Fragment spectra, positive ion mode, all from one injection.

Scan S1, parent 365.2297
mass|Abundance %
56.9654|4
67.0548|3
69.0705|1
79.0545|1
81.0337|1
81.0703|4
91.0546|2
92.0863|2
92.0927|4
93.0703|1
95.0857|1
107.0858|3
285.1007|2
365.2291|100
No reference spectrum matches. Formula: undetermined. Low-mass fragments fit 107.0858 C8H11+, 95.0857 C7H11+, 93.0703 C7H9+, 91.0546 C7H7+, 81.0703 C6H9+, 81.0337 C5H5O+, 79.0545 C6H7+, 69.0705 C5H9+, 67.0548 C5H7+. Often a marker: 91.0546 (benzyl or tropylium); isomers are possible. Energy setting: 27.5.

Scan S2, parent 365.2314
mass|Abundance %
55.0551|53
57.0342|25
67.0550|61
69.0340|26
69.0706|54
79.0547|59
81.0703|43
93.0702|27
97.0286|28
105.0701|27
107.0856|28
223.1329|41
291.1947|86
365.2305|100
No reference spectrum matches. Formula: undetermined. Low-mass fragments fit 107.0856 C8H11+, 105.0701 C8H9+, 97.0286 C5H5O2+, 93.0702 C7H9+, 81.0703 C6H9+, 79.0547 C6H7+, 69.0340 C4H5O+, 57.0342 C3H5O+. Energy setting: 27.5.

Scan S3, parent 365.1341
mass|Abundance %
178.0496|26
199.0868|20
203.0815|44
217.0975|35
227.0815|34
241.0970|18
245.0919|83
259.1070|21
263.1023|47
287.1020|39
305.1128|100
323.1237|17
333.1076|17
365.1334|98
C17H21N2O7+; most likely C17H20N2O7 as [M+H]+. No structure assigned. Energy setting: 27.5.
Fragment ions: 365.1334 = precursor | 333.1076 = C16H17N2O6+ (CH4O lost) | 323.1237 = C15H19N2O6+ (C2H2O lost) | 305.1128 = C15H17N2O5+ (C2H4O2 lost) | 287.1020 = C15H15N2O4+ (C2H6O3 lost) | 263.1023 = C13H15N2O4+ | 245.0919 = C13H13N2O3+ | 241.0970 = C14H13N2O2+ | 227.0815 = C13H11N2O2+ | 217.0975 = C12H13N2O2+ | 203.0815 = C11H11N2O2+ | 199.0868 = C12H11N2O+ | 178.0496 = C9H8NO3+

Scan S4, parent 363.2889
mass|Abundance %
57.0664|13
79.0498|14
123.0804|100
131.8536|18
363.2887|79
Ion formula probably C23H39O3+. Energy setting: 27.5.
Chance of each structure for C23H38O3 [M+H]+: 0.14 ethyl 3-dodecoxy-4,5-dimethylbenzoate, CCCCCCCCCCCCOc1cc(C(=O)OCC)cc(C)c1C | 0.04 CCCCCCCCC1CC(=O)C2OC3(CC4CCC3(C)C4(C)C)OC12 | 0.82 other
Fragment ions: 363.2887 = precursor | 123.0804 = C8H11O+

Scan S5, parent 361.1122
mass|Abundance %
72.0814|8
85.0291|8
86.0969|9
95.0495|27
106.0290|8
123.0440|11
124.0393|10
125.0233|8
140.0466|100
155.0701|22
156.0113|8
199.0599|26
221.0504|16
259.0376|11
Ion formula probably C15H21O10+. The call may need more than this one scan. Energy setting: 27.5.
Chance of each structure for C15H20O10 [M+H]+: 0.19 syringoylglucose, COc1cc(C(=O)C(=O)C(O)C(O)C(O)C(O)CO)cc(OC)c1O | 0.05 COc1cc(C(=O)OCC2OC(O)C(O)C(O)C2O)cc(OC)c1O | 0.76 other
Fragment ions: 199.0599 = C9H11O5+ | 155.0701 = C8H11O3+ | 140.0466 = C7H8O3+• | 125.0233 = C6H5O3+ | 123.0440 = C7H7O2+ | 95.0495 = C6H7O+ | 85.0291 = C4H5O2+

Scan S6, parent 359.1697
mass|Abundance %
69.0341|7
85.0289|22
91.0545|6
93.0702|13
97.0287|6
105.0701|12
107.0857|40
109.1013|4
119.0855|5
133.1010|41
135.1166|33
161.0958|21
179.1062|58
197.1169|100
Tentatively CC1(C)CC(OC2OC(CO)C(O)C(O)C2O)CC2(C)OC(=O)C=C12 or a related isomer (C17H26O8, [M+H]+). Likely class: Organooxygen compounds. Energy setting: 27.5.
Chance of each structure for C17H26O8 [M+H]+: 0.60 CC1(C)CC(OC2OC(CO)C(O)C(O)C2O)CC2(C)OC(=O)C=C12 | 0.40 other
Fragment ions: 197.1169 = C11H17O3+ | 179.1062 = C11H15O2+ | 161.0958 = C11H13O+ | 135.1166 = C10H15+ | 133.1010 = C10H13+ | 119.0855 = C9H11+ | 109.1013 = C8H13+ | 107.0857 = C8H11+ | 105.0701 = C8H9+ | 97.0287 = C5H5O2+ | 93.0702 = C7H9+ | 91.0545 = C7H7+ | 85.0289 = C4H5O2+ | 69.0341 = C4H5O+

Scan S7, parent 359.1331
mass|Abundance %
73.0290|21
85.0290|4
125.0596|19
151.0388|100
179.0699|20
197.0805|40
Tentatively COc1cc(C(=O)CCOC2OC(CO)C(O)C(O)C2O)ccc1O or a related isomer (C16H22O9, [M+H]+). Energy setting: 27.5.
Chance of each structure for C16H22O9 [M+H]+: 0.19 COc1cc(C(=O)CCOC2OC(CO)C(O)C(O)C2O)ccc1O | 0.81 other
Fragment ions: 197.0805 = C10H13O4+ | 179.0699 = C10H11O3+ | 151.0388 = C8H7O3+ | 125.0596 = C7H9O2+ | 85.0290 = C4H5O2+ | 73.0290 = C3H5O2+

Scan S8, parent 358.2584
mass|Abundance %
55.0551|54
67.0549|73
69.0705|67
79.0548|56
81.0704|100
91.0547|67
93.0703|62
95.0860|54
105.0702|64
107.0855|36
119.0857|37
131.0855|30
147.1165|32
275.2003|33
C19H36NO5+; most likely C19H32O5 as [M+NH4]+. No structure assigned. Energy setting: 27.5.
Fragment ions: 275.2003 = C18H27O2+ (CH9NO3 lost) | 147.1165 = C11H15+ | 131.0855 = C10H11+ | 119.0857 = C9H11+ | 107.0855 = C8H11+ | 105.0702 = C8H9+ | 95.0860 = C7H11+ | 93.0703 = C7H9+ | 91.0547 = C7H7+ | 81.0704 = C6H9+ | 79.0548 = C6H7+ | 69.0705 = C5H9+ | 67.0549 = C5H7+ | 55.0551 = C4H7+

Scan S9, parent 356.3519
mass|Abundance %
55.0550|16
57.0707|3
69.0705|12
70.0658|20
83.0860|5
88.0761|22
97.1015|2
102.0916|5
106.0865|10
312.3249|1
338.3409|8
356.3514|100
[M+H]+ of C22H45NO2; probably n-oleyldiethanolamine, CCCCCCCCC=CCCCCCCCCN(CCO)CCO or a near isomer. Energy setting: 27.5.
Chance of each structure for C22H45NO2 [M+H]+: 0.72 n-oleyldiethanolamine, CCCCCCCCC=CCCCCCCCCN(CCO)CCO | 0.28 other
Fragment ions: 356.3514 = precursor | 338.3409 = C22H44NO+ (H2O lost) | 106.0865 = C4H12NO2+ | 102.0916 = C5H12NO+ | 97.1015 = C7H13+ | 88.0761 = C4H10NO+ | 83.0860 = C6H11+ | 70.0658 = C4H8N+ | 69.0705 = C5H9+ | 57.0707 = C4H9+ | 55.0550 = C4H7+

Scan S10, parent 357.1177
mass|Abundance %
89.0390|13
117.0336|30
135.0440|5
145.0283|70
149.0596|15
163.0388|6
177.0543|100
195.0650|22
[M+H]+ of C16H20O9; probably Feruloyl Hexoside, COc1cc(C=CC(=O)OC2OC(CO)C(O)C(O)C2O)ccc1O or a near isomer. Likely class: Cinnamic acids and derivatives. Energy setting: 27.5.
Chance of each structure for C16H20O9 [M+H]+: 0.12 Feruloyl Hexoside, COc1cc(C=CC(=O)OC2OC(CO)C(O)C(O)C2O)ccc1O | 0.04 COc1cc(C=CC(=O)O)ccc1OC1OC(CO)C(O)C(O)C1O | 0.84 other
Fragment ions: 195.0650 = C10H11O4+ | 177.0543 = C10H9O3+ | 163.0388 = C9H7O3+ | 149.0596 = C9H9O2+ | 145.0283 = C9H5O2+ | 135.0440 = C8H7O2+ | 117.0336 = C8H5O+ | 89.0390 = C7H5+

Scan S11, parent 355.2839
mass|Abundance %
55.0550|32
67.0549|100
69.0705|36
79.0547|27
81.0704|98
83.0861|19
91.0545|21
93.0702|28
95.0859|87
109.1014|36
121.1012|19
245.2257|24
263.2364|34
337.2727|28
C21H39O4+; most likely C21H38O4 as [M+H]+. No structure assigned. Energy setting: 27.5.
Fragment ions: 263.2364 = C18H31O+ (C3H8O3 lost) | 121.1012 = C9H13+ | 109.1014 = C8H13+ | 95.0859 = C7H11+ | 93.0702 = C7H9+ | 91.0545 = C7H7+ | 83.0861 = C6H11+ | 81.0704 = C6H9+ | 79.0547 = C6H7+ | 69.0705 = C5H9+ | 67.0549 = C5H7+ | 55.0550 = C4H7+

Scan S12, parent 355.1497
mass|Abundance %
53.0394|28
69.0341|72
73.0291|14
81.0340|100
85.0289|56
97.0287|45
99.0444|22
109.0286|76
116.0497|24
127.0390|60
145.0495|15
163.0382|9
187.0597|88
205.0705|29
Tentatively CC(=O)OCC1OC(OC(C#N)c2ccccc2)C(O)C(O)C1O or a related isomer (C16H19NO7, [M+NH4]+). Likely class: Organooxygen compounds. Energy setting: 27.5.
Chance of each structure for C16H19NO7 [M+NH4]+: 0.65 CC(=O)OCC1OC(OC(C#N)c2ccccc2)C(O)C(O)C1O | 0.03 [C-]#[N+]C(OC1OC(COC(C)=O)C(O)C(O)C1O)c1ccccc1 (in silico) | 0.32 other
Fragment ions: 205.0705 = C8H13O6+ | 187.0597 = C8H11O5+ | 163.0382 = C9H7O3+ | 145.0495 = C6H9O4+ | 127.0390 = C6H7O3+ | 116.0497 = C8H6N+ | 109.0286 = C6H5O2+ | 99.0444 = C5H7O2+ | 97.0287 = C5H5O2+ | 85.0289 = C4H5O2+ | 81.0340 = C5H5O+ | 73.0291 = C3H5O2+ | 69.0341 = C4H5O+ | 53.0394 = C4H5+

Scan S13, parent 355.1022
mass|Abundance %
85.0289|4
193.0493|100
Tentatively Scopolin, COc1cc2ccc(=O)oc2cc1OC1OC(CO)C(O)C(O)C1O or a related isomer (C16H18O9, [M+H]+). Likely class: Coumarins and derivatives. Energy setting: 27.5.
Chance of each structure for C16H18O9 [M+H]+: 0.63 Scopolin, COc1cc2ccc(=O)oc2cc1OC1OC(CO)C(O)C(O)C1O | 0.05 Magnolioside, COc1cc2oc(=O)ccc2cc1OC1OC(CO)C(O)C(O)C1O | 0.32 other
Fragment ions: 193.0493 = C10H9O4+ | 85.0289 = C4H5O2+

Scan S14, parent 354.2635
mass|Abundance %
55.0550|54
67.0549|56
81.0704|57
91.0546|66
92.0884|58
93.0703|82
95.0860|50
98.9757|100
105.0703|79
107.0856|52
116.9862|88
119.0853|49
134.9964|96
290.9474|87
C20H36NO4+; most likely C20H32O4 as [M+NH4]+. No structure assigned. Energy setting: 27.5.
Fragment ions: 119.0853 = C9H11+ | 107.0856 = C8H11+ | 105.0703 = C8H9+ | 95.0860 = C7H11+ | 93.0703 = C7H9+ | 91.0546 = C7H7+ | 81.0704 = C6H9+ | 67.0549 = C5H7+ | 55.0550 = C4H7+

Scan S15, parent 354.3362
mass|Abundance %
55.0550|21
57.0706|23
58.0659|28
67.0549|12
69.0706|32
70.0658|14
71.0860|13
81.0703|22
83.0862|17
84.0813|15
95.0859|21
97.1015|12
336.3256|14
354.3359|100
C22H44NO2+; most likely C22H43NO2 as [M+H]+. No structure assigned. Energy setting: 27.5.
Fragment ions: 354.3359 = precursor | 336.3256 = C22H42NO+ (H2O lost) | 97.1015 = C7H13+ | 95.0859 = C7H11+ | 84.0813 = C5H10N+ | 83.0862 = C6H11+ | 81.0703 = C6H9+ | 71.0860 = C5H11+ | 70.0658 = C4H8N+ | 69.0706 = C5H9+ | 67.0549 = C5H7+ | 58.0659 = C3H8N+ | 57.0706 = C4H9+ | 55.0550 = C4H7+

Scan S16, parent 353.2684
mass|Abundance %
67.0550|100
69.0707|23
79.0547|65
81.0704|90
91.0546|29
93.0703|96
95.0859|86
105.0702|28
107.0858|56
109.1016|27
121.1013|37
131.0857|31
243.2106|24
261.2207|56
Tentatively the lipid MG 18:3 (C21H36O4, [M+H]+). Energy setting: 27.5.
Fragment ions: 261.2207 = C18H29O+ (C3H8O3 lost) | 243.2106 = C18H27+ | 131.0857 = C10H11+ | 121.1013 = C9H13+ | 109.1016 = C8H13+ | 107.0858 = C8H11+ | 105.0702 = C8H9+ | 95.0859 = C7H11+ | 93.0703 = C7H9+ | 91.0546 = C7H7+ | 81.0704 = C6H9+ | 79.0547 = C6H7+ | 69.0707 = C5H9+ | 67.0550 = C5H7+

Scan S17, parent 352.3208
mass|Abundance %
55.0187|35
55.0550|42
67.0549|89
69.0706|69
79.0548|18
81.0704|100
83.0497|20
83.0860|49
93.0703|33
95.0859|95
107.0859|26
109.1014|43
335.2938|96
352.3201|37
C22H42NO2+; most likely C22H38O2 as [M+NH4]+. No structure assigned. Likely class: Fatty Acyls. Energy setting: 27.5.
Fragment ions: 352.3201 = precursor | 335.2938 = C22H39O2+ (NH3 lost) | 109.1014 = C8H13+ | 107.0859 = C8H11+ | 95.0859 = C7H11+ | 93.0703 = C7H9+ | 83.0860 = C6H11+ | 83.0497 = C5H7O+ | 81.0704 = C6H9+ | 79.0548 = C6H7+ | 69.0706 = C5H9+ | 67.0549 = C5H7+ | 55.0550 = C4H7+ | 55.0187 = C3H3O+

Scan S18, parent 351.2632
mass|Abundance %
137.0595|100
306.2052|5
Ion formula probably C20H35N2O3+. Energy setting: 27.5.
Chance of each structure for C20H31NO3 [M+NH4]+: 0.14 N-[(4-hydroxy-3-methoxyphenyl)methyl]dodec-9-enamide, CCC=CCCCCCCCC(=O)NCc1ccc(O)c(OC)c1 | 0.10 N-[(4-ethoxy-3-methoxyphenyl)methyl]-8-methylnon-6-enamide, CCOc1ccc(CNC(=O)CCCCC=CC(C)C)cc1OC | 0.76 other
Fragment ions: 137.0595 = C8H9O2+

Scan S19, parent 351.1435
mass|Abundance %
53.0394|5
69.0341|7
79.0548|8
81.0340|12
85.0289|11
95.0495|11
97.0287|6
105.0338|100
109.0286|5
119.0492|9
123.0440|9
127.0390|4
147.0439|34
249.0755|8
C18H23O7+; most likely C18H22O7 as [M+H]+. No structure assigned. Energy setting: 27.5.
Fragment ions: 249.0755 = C13H13O5+ | 147.0439 = C9H7O2+ | 127.0390 = C6H7O3+ | 123.0440 = C7H7O2+ | 119.0492 = C8H7O+ | 109.0286 = C6H5O2+ | 105.0338 = C7H5O+ | 97.0287 = C5H5O2+ | 95.0495 = C6H7O+ | 85.0289 = C4H5O2+ | 81.0340 = C5H5O+ | 79.0548 = C6H7+ | 69.0341 = C4H5O+ | 53.0394 = C4H5+

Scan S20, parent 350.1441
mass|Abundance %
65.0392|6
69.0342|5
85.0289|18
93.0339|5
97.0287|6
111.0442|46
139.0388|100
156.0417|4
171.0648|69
Tentatively COc1ccc(O)c(OC2OC(CO)C(O)C(O)C2O)c1OC or a related isomer (C14H20O9, [M+NH4]+). Likely class: Organooxygen compounds. Energy setting: 27.5.
Chance of each structure for C14H20O9 [M+NH4]+: 0.23 Koaburaside, COc1cc(OC2OC(CO)C(O)C(O)C2O)cc(OC)c1O | 0.10 Leonuriside A, COc1cc(O)cc(OC)c1OC1OC(CO)C(O)C(O)C1O | 0.05 COc1ccc(O)c(OC2OC(CO)C(O)C(O)C2O)c1OC | 0.62 other
Fragment ions: 171.0648 = C8H11O4+ | 139.0388 = C7H7O3+ | 111.0442 = C6H7O2+ | 97.0287 = C5H5O2+ | 93.0339 = C6H5O+ | 85.0289 = C4H5O2+ | 69.0342 = C4H5O+ | 65.0392 = C5H5+

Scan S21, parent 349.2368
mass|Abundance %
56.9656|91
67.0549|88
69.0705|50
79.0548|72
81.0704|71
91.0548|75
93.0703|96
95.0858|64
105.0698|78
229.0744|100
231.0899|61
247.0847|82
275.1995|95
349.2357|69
The ion is C21H33O4+. Energy setting: 27.5.
Fragment ions: 349.2357 = precursor | 105.0698 = C8H9+ | 95.0858 = C7H11+ | 93.0703 = C7H9+ | 91.0548 = C7H7+ | 81.0704 = C6H9+ | 79.0548 = C6H7+ | 69.0705 = C5H9+ | 67.0549 = C5H7+

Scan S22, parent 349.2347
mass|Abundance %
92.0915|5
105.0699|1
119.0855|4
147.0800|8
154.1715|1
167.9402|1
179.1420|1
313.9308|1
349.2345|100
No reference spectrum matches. Formula: undetermined. Low-mass fragments fit 119.0855 C9H11+, 105.0699 C8H9+. Energy setting: 27.5.

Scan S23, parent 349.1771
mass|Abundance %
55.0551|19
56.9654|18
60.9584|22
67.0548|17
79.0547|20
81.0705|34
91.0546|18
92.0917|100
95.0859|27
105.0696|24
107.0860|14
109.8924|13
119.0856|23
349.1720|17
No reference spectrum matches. Formula: undetermined. Low-mass fragments fit 119.0856 C9H11+, 107.0860 C8H11+, 105.0696 C8H9+, 95.0859 C7H11+, 91.0546 C7H7+, 81.0705 C6H9+, 79.0547 C6H7+, 67.0548 C5H7+. Often a marker: 91.0546 (benzyl or tropylium); isomers are possible. Energy setting: 27.5.

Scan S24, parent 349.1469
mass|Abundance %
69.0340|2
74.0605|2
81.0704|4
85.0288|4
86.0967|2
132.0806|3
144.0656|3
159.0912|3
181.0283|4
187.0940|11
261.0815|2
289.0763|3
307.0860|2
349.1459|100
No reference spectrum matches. Formula: undetermined. Precursor loses C6H10O5 to 187.0940. Low-mass fragments fit 144.0656 C6H10NO3+, 132.0806 C9H10N+, 86.0967 C5H12N+, 85.0288 C4H5O2+, 81.0704 C6H9+, 74.0605 C3H8NO+, 69.0340 C4H5O+. Often a marker: 86.0967 (leucine or isoleucine immonium); isomers are possible. Energy setting: 27.5.

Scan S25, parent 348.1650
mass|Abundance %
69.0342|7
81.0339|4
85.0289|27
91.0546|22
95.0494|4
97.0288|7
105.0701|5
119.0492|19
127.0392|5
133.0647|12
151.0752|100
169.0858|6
[M+NH4]+ of C15H22O8; probably COc1cc(CCO)ccc1OC1OC(CO)C(O)C(O)C1O or a near isomer. Likely class: Organooxygen compounds. Energy setting: 27.5.
Chance of each structure for C15H22O8 [M+NH4]+: 0.11 COc1cc(CCO)ccc1OC1OC(CO)C(O)C(O)C1O | 0.08 COc1cc(CCOC2OC(CO)C(O)C(O)C2O)ccc1O | 0.03 COc1ccc(CCO)cc1OC1OC(CO)C(O)C(O)C1O (in silico) | 0.78 other
Fragment ions: 169.0858 = C9H13O3+ | 151.0752 = C9H11O2+ | 133.0647 = C9H9O+ | 127.0392 = C6H7O3+ | 119.0492 = C8H7O+ | 105.0701 = C8H9+ | 97.0288 = C5H5O2+ | 95.0494 = C6H7O+ | 91.0546 = C7H7+ | 85.0289 = C4H5O2+ | 81.0339 = C5H5O+ | 69.0342 = C4H5O+

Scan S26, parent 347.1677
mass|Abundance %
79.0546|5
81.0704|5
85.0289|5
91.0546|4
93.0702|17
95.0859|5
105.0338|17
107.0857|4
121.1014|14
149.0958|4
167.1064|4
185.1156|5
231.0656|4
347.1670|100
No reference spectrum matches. Tentative formulas, best first: C14H28NaO8+, score 0.20. Precursor loses C6H10O5 to 185.1156. Low-mass fragments fit 121.1014 C9H13+, 107.0857 C8H11+, 95.0859 C7H11+, 93.0702 C7H9+, 91.0546 C7H7+, 85.0289 C4H5O2+, 81.0704 C6H9+, 79.0546 C6H7+. Often a marker: 91.0546 (benzyl or tropylium); isomers are possible. Energy setting: 27.5.

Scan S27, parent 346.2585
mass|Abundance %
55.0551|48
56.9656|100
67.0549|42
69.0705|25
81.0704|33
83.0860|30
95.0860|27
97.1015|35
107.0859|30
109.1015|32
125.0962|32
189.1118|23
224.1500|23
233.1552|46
Ion formula probably C18H36NO5+. Energy setting: 27.5.
Fragment ions: 224.1500 = C9H22NO5+ | 189.1118 = C9H17O4+ | 125.0962 = C8H13O+ | 109.1015 = C8H13+ | 107.0859 = C8H11+ | 97.1015 = C7H13+ | 95.0860 = C7H11+ | 83.0860 = C6H11+ | 81.0704 = C6H9+ | 69.0705 = C5H9+ | 67.0549 = C5H7+ | 55.0551 = C4H7+

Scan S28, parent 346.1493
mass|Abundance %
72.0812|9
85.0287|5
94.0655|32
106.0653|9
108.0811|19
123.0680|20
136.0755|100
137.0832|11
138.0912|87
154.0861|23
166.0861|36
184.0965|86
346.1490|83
C15H24NO8+; most likely C15H23NO8 as [M+H]+. No structure assigned. Energy setting: 27.5.
Chance of each structure for C15H23NO8 [M+H]+: 0.10 Cc1ncc(CCOC2OC(CO)C(O)C(O)C2O)c(CO)c1O | 0.07 COCc1c(CO)cnc(C)c1OC1OC(CO)C(O)C(O)C1O | 0.83 other
Fragment ions: 346.1490 = precursor | 184.0965 = C9H14NO3+ | 166.0861 = C9H12NO2+ | 154.0861 = C8H12NO2+ | 138.0912 = C8H12NO+ | 137.0832 = C8H11NO+• | 136.0755 = C8H10NO+ | 123.0680 = C7H9NO+• | 108.0811 = C7H10N+ | 106.0653 = C7H8N+ | 94.0655 = C6H8N+ | 85.0287 = C4H5O2+ | 72.0812 = C4H10N+

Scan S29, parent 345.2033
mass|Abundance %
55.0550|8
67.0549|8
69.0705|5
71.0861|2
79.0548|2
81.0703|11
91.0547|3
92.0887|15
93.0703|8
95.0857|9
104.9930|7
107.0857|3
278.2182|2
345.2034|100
The ion is C19H30NaO4+. Likely class: Organooxygen compounds. Energy setting: 27.5.
Fragment ions: 345.2034 = precursor | 107.0857 = C8H11+ | 95.0857 = C7H11+ | 93.0703 = C7H9+ | 91.0547 = C7H7+ | 81.0703 = C6H9+ | 79.0548 = C6H7+ | 71.0861 = C5H11+ | 69.0705 = C5H9+ | 67.0549 = C5H7+ | 55.0550 = C4H7+

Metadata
Species named by the depositors: Prunus persica
Acquired on: Q Exactive
Project: Reference metabolome of Prunus persica, several tissues, redundant spectra removed
